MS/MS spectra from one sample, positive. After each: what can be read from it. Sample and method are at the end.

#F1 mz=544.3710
strong (>30%): 171.1379 [C10H19O2+]
medium (5-30%): 89.0602 [C4H9O2+] 172.1412 133.0860 [C6H13O3+]
weak (<5%): 125.0962 101.0601 [C5H9O2+] 145.0876 107.0859 99.0444 95.0859
Assignment: Ion formula probably C25H54NO11+. Confidence 0.60. It comes off at 4.4 min.
Possible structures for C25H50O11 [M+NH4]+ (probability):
  CCCCCCCC(=O)OCCOCCOCCOCC(O)COCCOCCOCCOCCO (in silico), p=7%
  CCCCCCCC(=O)OCCOCC(O)COCCOCCOCCOCCOCCOCCO (in silico), p=3%
  other, p=90%

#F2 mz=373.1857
strong (>30%): 173.0808 [C8H13O4+] 155.0701 [C8H11O3+] 373.1861 [C18H29O8+ precursor]
medium (5-30%): 111.0443 [C6H7O2+] 129.0546 [C6H9O3+] 101.0601 [C5H9O2+] 174.0841 83.0497 [C5H7O+] 183.1018 [C10H15O3+] 227.1273 [C12H19O4+]
Assignment: Ion formula probably C18H29O8+. Another ion of the same compound would help confirm this. Confidence 0.51. It comes off at 4.4 min.

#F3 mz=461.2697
strong (>30%): 461.2731
medium (5-30%): 125.0962 107.0859 99.0445 109.1016 95.0860 81.0705 123.0807 93.0705 121.1014
Assignment: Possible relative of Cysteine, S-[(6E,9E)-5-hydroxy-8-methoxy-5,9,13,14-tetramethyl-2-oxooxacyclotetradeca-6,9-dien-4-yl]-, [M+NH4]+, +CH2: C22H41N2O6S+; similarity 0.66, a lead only. Ranked ion formulas (unconfirmed): C30H37O4+ 0.45. Small ions: 121.1014 C9H13+, 109.1016 C8H13+, 107.0859 C8H11+, 99.0445 C5H7O2+, 95.0860 C7H11+, 93.0705 C7H9+, 81.0705 C6H9+. It comes off at 4.4 min.

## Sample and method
Organism: Homo sapiens
MS platform: Q Exactive
Preparation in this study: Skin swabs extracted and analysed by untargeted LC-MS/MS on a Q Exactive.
Sample metadata: material: skin swab
Data set: MS Person Group 2
